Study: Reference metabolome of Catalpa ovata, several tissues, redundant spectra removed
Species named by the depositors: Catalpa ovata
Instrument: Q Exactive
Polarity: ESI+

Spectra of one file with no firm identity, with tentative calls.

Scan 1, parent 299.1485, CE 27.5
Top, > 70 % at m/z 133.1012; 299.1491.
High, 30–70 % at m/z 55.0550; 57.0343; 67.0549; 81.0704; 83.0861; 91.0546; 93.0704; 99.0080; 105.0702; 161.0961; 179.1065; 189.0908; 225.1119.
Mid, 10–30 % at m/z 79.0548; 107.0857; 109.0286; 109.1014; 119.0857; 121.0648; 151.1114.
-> Likely formula C15H22O6 ([M+H]+, ion C15H23O6+). Estimated probability 0.80.
Peak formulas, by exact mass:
299.1491 C15H23O6+ (precursor)
225.1119 C12H17O4+ (C3H6O2 lost)
189.0908 C12H13O2+
179.1065 C11H15O2+
161.0961 C11H13O+
151.1114 C10H15O+
133.1012 C10H13+
121.0648 C8H9O+
119.0857 C9H11+
109.1014 C8H13+
109.0286 C6H5O2+
107.0857 C8H11+
105.0702 C8H9+
99.0080 C4H3O3+
93.0704 C7H9+
91.0546 C7H7+
83.0861 C6H11+
81.0704 C6H9+
79.0548 C6H7+
67.0549 C5H7+
57.0343 C3H5O+
55.0550 C4H7+

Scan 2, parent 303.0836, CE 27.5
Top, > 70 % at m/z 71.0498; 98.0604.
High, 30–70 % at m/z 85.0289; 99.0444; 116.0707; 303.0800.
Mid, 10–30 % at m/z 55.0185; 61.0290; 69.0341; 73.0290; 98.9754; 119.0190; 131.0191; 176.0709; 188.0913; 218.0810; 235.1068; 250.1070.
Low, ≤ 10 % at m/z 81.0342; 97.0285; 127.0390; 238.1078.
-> By mass alone: 127.0390 C6H7O3+, 116.0707 C5H10NO2+, 99.0444 C5H7O2+, 98.0604 C5H8NO+, 97.0285 C5H5O2+, 85.0289 C4H5O2+, 73.0290 C3H5O2+.

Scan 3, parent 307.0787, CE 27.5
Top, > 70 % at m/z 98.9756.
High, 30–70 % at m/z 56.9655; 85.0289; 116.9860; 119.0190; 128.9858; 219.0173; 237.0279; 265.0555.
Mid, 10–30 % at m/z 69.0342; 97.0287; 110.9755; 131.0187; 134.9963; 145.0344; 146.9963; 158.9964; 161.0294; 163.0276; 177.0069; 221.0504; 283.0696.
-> Reads as calcium adduct ion (CaC7H20N2O7Na+). Estimated probability 0.51.

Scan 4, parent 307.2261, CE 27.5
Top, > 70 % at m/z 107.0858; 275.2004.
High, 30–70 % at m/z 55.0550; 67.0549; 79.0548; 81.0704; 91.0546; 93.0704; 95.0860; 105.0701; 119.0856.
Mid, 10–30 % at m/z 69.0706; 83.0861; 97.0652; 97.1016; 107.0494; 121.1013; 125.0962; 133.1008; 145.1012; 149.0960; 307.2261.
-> A weak lead: FA 18:4;O methyl ester, C19H30O3, [M+H]+. Estimated probability 0.50.
Peak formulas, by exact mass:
307.2261 C19H31O3+ (precursor)
275.2004 C18H27O2+ (CH4O lost)
149.0960 C10H13O+
145.1012 C11H13+
133.1008 C10H13+
125.0962 C8H13O+
121.1013 C9H13+
119.0856 C9H11+
107.0858 C8H11+
107.0494 C7H7O+
105.0701 C8H9+
97.1016 C7H13+
97.0652 C6H9O+
95.0860 C7H11+
93.0704 C7H9+
91.0546 C7H7+
83.0861 C6H11+
81.0704 C6H9+
79.0548 C6H7+
69.0706 C5H9+
67.0549 C5H7+
55.0550 C4H7+

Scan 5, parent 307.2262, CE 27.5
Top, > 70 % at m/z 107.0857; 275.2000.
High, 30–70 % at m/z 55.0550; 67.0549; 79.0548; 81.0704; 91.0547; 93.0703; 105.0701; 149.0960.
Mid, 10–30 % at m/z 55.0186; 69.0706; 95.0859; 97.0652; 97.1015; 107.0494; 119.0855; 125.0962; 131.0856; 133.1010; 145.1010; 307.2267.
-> A weak lead: FA 18:4;O methyl ester, C19H30O3, [M+H]+. Estimated probability 0.50.
Peak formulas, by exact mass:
307.2267 C19H31O3+ (precursor)
275.2000 C18H27O2+ (CH4O lost)
149.0960 C10H13O+
145.1010 C11H13+
133.1010 C10H13+
131.0856 C10H11+
125.0962 C8H13O+
119.0855 C9H11+
107.0857 C8H11+
107.0494 C7H7O+
105.0701 C8H9+
97.1015 C7H13+
97.0652 C6H9O+
95.0859 C7H11+
93.0703 C7H9+
91.0547 C7H7+
81.0704 C6H9+
79.0548 C6H7+
69.0706 C5H9+
67.0549 C5H7+
55.0550 C4H7+
55.0186 C3H3O+

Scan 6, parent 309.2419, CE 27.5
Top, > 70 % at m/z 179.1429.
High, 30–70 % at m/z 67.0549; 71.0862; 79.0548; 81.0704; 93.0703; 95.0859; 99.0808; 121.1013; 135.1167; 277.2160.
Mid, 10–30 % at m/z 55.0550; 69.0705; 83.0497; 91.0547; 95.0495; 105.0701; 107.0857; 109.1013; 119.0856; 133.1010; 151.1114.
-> A weak lead: FA 18:3;O methyl ester, C19H32O3, [M+H]+. Estimated probability 0.65.
Peak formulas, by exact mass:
277.2160 C18H29O2+ (CH4O lost)
179.1429 C12H19O+
151.1114 C10H15O+
135.1167 C10H15+
133.1010 C10H13+
121.1013 C9H13+
119.0856 C9H11+
109.1013 C8H13+
107.0857 C8H11+
105.0701 C8H9+
99.0808 C6H11O+
95.0859 C7H11+
95.0495 C6H7O+
93.0703 C7H9+
91.0547 C7H7+
83.0497 C5H7O+
81.0704 C6H9+
79.0548 C6H7+
71.0862 C5H11+
69.0705 C5H9+
67.0549 C5H7+
55.0550 C4H7+

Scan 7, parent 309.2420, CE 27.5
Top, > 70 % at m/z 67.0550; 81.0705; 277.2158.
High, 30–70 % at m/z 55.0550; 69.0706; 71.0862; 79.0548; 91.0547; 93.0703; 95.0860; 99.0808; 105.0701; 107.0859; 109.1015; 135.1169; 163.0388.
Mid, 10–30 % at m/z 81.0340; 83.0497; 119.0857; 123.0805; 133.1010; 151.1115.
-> A weak lead: FA 18:3;O methyl ester, C19H32O3, [M+H]+. Estimated probability 0.62.
Peak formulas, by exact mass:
277.2158 C18H29O2+ (CH4O lost)
151.1115 C10H15O+
135.1169 C10H15+
133.1010 C10H13+
123.0805 C8H11O+
119.0857 C9H11+
109.1015 C8H13+
107.0859 C8H11+
105.0701 C8H9+
99.0808 C6H11O+
95.0860 C7H11+
93.0703 C7H9+
91.0547 C7H7+
83.0497 C5H7O+
81.0705 C6H9+
81.0340 C5H5O+
79.0548 C6H7+
71.0862 C5H11+
69.0706 C5H9+
67.0550 C5H7+
55.0550 C4H7+

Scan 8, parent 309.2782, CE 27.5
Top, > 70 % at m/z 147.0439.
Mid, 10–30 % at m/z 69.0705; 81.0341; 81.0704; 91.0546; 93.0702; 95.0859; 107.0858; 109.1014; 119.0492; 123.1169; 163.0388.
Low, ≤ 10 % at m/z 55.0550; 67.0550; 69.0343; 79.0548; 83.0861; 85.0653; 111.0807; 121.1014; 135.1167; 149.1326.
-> The ion is C20H37O2+.

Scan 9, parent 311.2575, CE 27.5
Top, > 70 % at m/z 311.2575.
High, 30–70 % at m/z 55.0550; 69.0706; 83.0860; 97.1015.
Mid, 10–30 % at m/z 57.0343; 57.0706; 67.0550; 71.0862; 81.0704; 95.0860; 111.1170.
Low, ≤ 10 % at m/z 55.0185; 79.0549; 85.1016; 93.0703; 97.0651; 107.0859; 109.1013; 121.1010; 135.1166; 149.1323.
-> A weak lead: MG 16:1, C19H36O4, [M+H-H2O]+. Estimated probability 0.52.
Peak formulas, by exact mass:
311.2575 C19H35O3+ (precursor)
149.1323 C11H17+
135.1166 C10H15+
121.1010 C9H13+
111.1170 C8H15+
109.1013 C8H13+
107.0859 C8H11+
97.1015 C7H13+
97.0651 C6H9O+
95.0860 C7H11+
93.0703 C7H9+
85.1016 C6H13+
83.0860 C6H11+
81.0704 C6H9+
79.0549 C6H7+
71.0862 C5H11+
69.0706 C5H9+
67.0550 C5H7+
57.0706 C4H9+
57.0343 C3H5O+
55.0550 C4H7+
55.0185 C3H3O+

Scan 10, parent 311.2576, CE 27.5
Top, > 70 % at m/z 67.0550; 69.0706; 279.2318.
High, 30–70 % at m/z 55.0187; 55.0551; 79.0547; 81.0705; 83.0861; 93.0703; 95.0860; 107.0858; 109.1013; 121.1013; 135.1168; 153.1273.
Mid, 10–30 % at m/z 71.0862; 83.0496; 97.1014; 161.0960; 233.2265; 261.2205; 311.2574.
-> Probably FA 18:2;O methyl ester, C19H34O3, as [M+H]+. Estimated probability 0.79.
Peak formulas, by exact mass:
311.2574 C19H35O3+ (precursor)
279.2318 C18H31O2+ (CH4O lost)
261.2205 C18H29O+ (CH6O2 lost)
233.2265 C17H29+ (C2H6O3 lost)
161.0960 C11H13O+
153.1273 C10H17O+
135.1168 C10H15+
121.1013 C9H13+
109.1013 C8H13+
107.0858 C8H11+
97.1014 C7H13+
95.0860 C7H11+
93.0703 C7H9+
83.0861 C6H11+
83.0496 C5H7O+
81.0705 C6H9+
79.0547 C6H7+
71.0862 C5H11+
69.0706 C5H9+
67.0550 C5H7+
55.0551 C4H7+
55.0187 C3H3O+

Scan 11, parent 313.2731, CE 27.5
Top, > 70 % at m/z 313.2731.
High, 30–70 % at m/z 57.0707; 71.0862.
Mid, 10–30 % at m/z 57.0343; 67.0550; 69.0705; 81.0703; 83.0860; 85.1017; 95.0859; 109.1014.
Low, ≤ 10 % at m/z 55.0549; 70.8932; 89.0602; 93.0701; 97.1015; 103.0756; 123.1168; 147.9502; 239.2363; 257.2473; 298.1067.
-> Probably MG 16:0, C19H38O4, as [M+H-H2O]+. Estimated probability 0.84.
Peak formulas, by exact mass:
313.2731 C19H37O3+ (precursor)
257.2473 C16H33O2+ (C3H4O lost)
239.2363 C16H31O+ (C3H6O2 lost)
123.1168 C9H15+
109.1014 C8H13+
103.0756 C5H11O2+
97.1015 C7H13+
95.0859 C7H11+
85.1017 C6H13+
83.0860 C6H11+
81.0703 C6H9+
71.0862 C5H11+
69.0705 C5H9+
67.0550 C5H7+
57.0707 C4H9+
57.0343 C3H5O+
55.0549 C4H7+

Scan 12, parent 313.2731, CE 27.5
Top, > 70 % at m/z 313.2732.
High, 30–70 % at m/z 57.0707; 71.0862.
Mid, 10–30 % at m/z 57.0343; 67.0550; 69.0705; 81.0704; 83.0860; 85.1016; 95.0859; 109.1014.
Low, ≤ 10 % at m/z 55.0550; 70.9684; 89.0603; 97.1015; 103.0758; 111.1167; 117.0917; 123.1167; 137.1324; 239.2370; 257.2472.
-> Probably MG 16:0, C19H38O4, as [M+H-H2O]+. Estimated probability 0.84.
Peak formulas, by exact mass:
313.2732 C19H37O3+ (precursor)
257.2472 C16H33O2+ (C3H4O lost)
239.2370 C16H31O+ (C3H6O2 lost)
123.1167 C9H15+
109.1014 C8H13+
97.1015 C7H13+
95.0859 C7H11+
85.1016 C6H13+
83.0860 C6H11+
81.0704 C6H9+
71.0862 C5H11+
69.0705 C5H9+
67.0550 C5H7+
57.0707 C4H9+
57.0343 C3H5O+
55.0550 C4H7+

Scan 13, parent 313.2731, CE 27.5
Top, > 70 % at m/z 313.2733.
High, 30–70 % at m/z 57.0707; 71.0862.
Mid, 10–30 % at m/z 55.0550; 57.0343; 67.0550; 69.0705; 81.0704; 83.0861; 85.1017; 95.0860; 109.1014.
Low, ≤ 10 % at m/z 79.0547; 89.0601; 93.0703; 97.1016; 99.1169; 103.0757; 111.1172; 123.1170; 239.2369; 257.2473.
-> Probably MG 16:0, C19H38O4, as [M+H-H2O]+. Estimated probability 0.84.
Peak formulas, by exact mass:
313.2733 C19H37O3+ (precursor)
257.2473 C16H33O2+ (C3H4O lost)
239.2369 C16H31O+ (C3H6O2 lost)
123.1170 C9H15+
109.1014 C8H13+
97.1016 C7H13+
95.0860 C7H11+
85.1017 C6H13+
83.0861 C6H11+
81.0704 C6H9+
71.0862 C5H11+
69.0705 C5H9+
67.0550 C5H7+
57.0707 C4H9+
57.0343 C3H5O+
55.0550 C4H7+

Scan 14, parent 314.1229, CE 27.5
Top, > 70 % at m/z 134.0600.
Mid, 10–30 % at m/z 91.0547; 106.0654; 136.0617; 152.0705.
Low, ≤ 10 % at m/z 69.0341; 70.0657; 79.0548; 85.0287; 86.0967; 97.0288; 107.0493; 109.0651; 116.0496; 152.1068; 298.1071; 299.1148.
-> Tentatively CNc1ccccc1C(=O)OC1OC(CO)C(O)C(O)C1O or a related isomer (C14H19NO7, [M+H]+). Estimated probability 0.51.
Peak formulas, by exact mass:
152.1068 C9H14NO+
152.0705 C8H10NO2+
134.0600 C8H8NO+
109.0651 C7H9O+
106.0654 C7H8N+
97.0288 C5H5O2+
91.0547 C7H7+
86.0967 C5H12N+
85.0287 C4H5O2+
Structure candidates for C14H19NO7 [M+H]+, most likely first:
0.39 CNc1ccccc1C(=O)OC1OC(CO)C(O)C(O)C1O
0.61 other

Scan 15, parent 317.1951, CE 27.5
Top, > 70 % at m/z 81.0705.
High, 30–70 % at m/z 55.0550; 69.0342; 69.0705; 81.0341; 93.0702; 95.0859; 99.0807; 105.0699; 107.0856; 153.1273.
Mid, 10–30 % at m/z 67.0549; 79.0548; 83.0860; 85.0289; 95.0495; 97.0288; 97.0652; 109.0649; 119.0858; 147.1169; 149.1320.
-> Likely formula C16H28O6 ([M+H]+, ion C16H29O6+). Estimated probability 0.80.
Peak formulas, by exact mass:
153.1273 C10H17O+
149.1320 C11H17+
147.1169 C11H15+
119.0858 C9H11+
109.0649 C7H9O+
107.0856 C8H11+
105.0699 C8H9+
99.0807 C6H11O+
97.0652 C6H9O+
97.0288 C5H5O2+
95.0859 C7H11+
95.0495 C6H7O+
93.0702 C7H9+
85.0289 C4H5O2+
83.0860 C6H11+
81.0705 C6H9+
81.0341 C5H5O+
79.0548 C6H7+
69.0705 C5H9+
69.0342 C4H5O+
67.0549 C5H7+
55.0550 C4H7+

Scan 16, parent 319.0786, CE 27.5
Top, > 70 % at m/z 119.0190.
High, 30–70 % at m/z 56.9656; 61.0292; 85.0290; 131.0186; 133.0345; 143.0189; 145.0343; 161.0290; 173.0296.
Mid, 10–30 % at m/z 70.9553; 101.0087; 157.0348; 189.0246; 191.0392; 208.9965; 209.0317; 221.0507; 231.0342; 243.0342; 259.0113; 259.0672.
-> No confident match or formula.

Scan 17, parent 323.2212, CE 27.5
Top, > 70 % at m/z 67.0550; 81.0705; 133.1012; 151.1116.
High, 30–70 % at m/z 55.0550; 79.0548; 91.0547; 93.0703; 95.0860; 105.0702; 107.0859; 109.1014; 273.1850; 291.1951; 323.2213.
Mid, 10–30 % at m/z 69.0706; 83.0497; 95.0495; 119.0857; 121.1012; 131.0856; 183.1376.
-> A weak lead: FA 18:4;O2 methyl ester, C19H30O4, [M+H]+. Estimated probability 0.52.
Peak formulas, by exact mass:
323.2213 C19H31O4+ (precursor)
291.1951 C18H27O3+ (CH4O lost)
273.1850 C18H25O2+ (CH6O2 lost)
183.1376 C11H19O2+
151.1116 C10H15O+
133.1012 C10H13+
131.0856 C10H11+
121.1012 C9H13+
119.0857 C9H11+
109.1014 C8H13+
107.0859 C8H11+
105.0702 C8H9+
95.0860 C7H11+
95.0495 C6H7O+
93.0703 C7H9+
91.0547 C7H7+
83.0497 C5H7O+
81.0705 C6H9+
79.0548 C6H7+
69.0706 C5H9+
67.0550 C5H7+
55.0550 C4H7+

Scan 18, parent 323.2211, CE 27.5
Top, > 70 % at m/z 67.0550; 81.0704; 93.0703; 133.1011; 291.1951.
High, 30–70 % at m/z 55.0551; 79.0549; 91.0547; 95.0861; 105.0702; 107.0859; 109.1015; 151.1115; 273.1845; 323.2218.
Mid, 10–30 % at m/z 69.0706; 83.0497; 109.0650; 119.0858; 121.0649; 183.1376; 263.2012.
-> A weak lead: FA 18:4;O2 methyl ester, C19H30O4, [M+H]+. Estimated probability 0.52.
Peak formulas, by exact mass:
323.2218 C19H31O4+ (precursor)
291.1951 C18H27O3+ (CH4O lost)
273.1845 C18H25O2+ (CH6O2 lost)
263.2012 C17H27O2+ (C2H4O2 lost)
183.1376 C11H19O2+
151.1115 C10H15O+
133.1011 C10H13+
121.0649 C8H9O+
119.0858 C9H11+
109.1015 C8H13+
109.0650 C7H9O+
107.0859 C8H11+
105.0702 C8H9+
95.0861 C7H11+
93.0703 C7H9+
91.0547 C7H7+
83.0497 C5H7O+
81.0704 C6H9+
79.0549 C6H7+
69.0706 C5H9+
67.0550 C5H7+
55.0551 C4H7+

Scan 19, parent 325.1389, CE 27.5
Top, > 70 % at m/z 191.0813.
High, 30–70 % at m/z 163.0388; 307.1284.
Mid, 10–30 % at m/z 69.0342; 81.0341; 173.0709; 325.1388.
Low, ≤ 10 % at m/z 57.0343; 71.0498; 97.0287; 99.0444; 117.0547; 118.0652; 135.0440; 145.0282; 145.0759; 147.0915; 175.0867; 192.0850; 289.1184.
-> Likely Quinoxalinedione + 2Methyl +, Cc1cc2[nH]c(=O)c(=O)n(CC(O)C(O)C(O)CO)c2cc1C (C15H20N2O6, [M+H]+). Likely class: Diazanaphthalenes. Estimated probability 0.76.
Peak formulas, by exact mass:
325.1388 C15H21N2O6+ (precursor)
307.1284 C15H19N2O5+ (H2O lost)
191.0813 C10H11N2O2+ from *n1c(=O)c(=O)[nH]c2cc(C)c(C)cc21
175.0867 C10H11N2O+
173.0709 C10H9N2O+
163.0388 C9H7O3+
147.0915 C9H11N2+
145.0759 C9H9N2+
145.0282 C9H5O2+
135.0440 C8H7O2+
118.0652 C8H8N+
99.0444 C5H7O2+
97.0287 C5H5O2+
81.0341 C5H5O+
71.0498 C4H7O+
69.0342 C4H5O+
Structure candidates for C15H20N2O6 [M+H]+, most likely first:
0.76 Quinoxalinedione + 2Methyl +, Cc1cc2[nH]c(=O)c(=O)n(CC(O)C(O)C(O)CO)c2cc1C
0.24 other

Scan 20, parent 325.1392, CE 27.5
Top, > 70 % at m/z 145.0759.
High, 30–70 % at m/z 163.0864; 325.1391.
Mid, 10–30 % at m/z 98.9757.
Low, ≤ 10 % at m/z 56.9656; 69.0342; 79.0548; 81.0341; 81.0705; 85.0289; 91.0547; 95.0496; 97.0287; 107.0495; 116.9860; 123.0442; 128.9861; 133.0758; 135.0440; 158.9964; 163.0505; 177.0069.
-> Neutral losses: C6H10O5 to 163.0864, C6H12O6 to 145.0759. By mass alone: 145.0759 C9H9N2+, 123.0442 C7H7O2+, 107.0495 C7H7O+, 97.0287 C5H5O2+, 95.0496 C6H7O+, 91.0547 C7H7+, 85.0289 C4H5O2+, 81.0341 C5H5O+. Formula candidates: C15H21N2O6+ (67% of fragment height).

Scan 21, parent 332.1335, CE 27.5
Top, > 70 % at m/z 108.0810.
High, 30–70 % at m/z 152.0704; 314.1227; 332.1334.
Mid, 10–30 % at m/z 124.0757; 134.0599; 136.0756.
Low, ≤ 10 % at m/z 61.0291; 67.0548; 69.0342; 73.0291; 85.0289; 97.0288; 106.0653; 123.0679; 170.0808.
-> Tentatively Pyridoxine + O-Hex, Cc1ncc(COC2OC(CO)C(O)C(O)C2O)c(CO)c1O or a related isomer (C14H21NO8, [M+H]+). Likely class: Pyridines and derivatives. Estimated probability 0.68.
Peak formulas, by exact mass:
332.1334 C14H22NO8+ (precursor)
314.1227 C14H20NO7+ (H2O lost)
170.0808 C8H12NO3+
152.0704 C8H10NO2+
136.0756 C8H10NO+
134.0599 C8H8NO+
124.0757 C7H10NO+
108.0810 C7H10N+
106.0653 C7H8N+
85.0289 C4H5O2+
69.0342 C4H5O+
Structure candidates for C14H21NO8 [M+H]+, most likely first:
0.24 Pyridoxine + O-Hex, Cc1ncc(COC2OC(CO)C(O)C(O)C2O)c(CO)c1O
0.06 Cc1ncc(COCC2OC(O)C(O)C(O)C2O)c(CO)c1O
0.04 Cc1ncc(COC2(CO)OC(CO)C(O)C2O)c(CO)c1O
0.66 other

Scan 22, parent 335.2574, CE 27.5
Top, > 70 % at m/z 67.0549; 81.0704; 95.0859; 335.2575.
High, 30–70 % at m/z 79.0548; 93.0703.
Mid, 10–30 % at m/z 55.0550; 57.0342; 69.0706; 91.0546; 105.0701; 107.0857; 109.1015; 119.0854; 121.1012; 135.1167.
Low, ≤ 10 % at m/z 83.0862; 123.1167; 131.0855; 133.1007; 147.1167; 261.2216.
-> A weak lead: MG 18:3, C21H36O4, [M+H-H2O]+. Estimated probability 0.60.
Peak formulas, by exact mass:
335.2575 C21H35O3+ (precursor)
261.2216 C18H29O+ (C3H6O2 lost)
147.1167 C11H15+
135.1167 C10H15+
133.1007 C10H13+
131.0855 C10H11+
123.1167 C9H15+
121.1012 C9H13+
119.0854 C9H11+
109.1015 C8H13+
107.0857 C8H11+
105.0701 C8H9+
95.0859 C7H11+
93.0703 C7H9+
91.0546 C7H7+
83.0862 C6H11+
81.0704 C6H9+
79.0548 C6H7+
69.0706 C5H9+
67.0549 C5H7+
57.0342 C3H5O+
55.0550 C4H7+
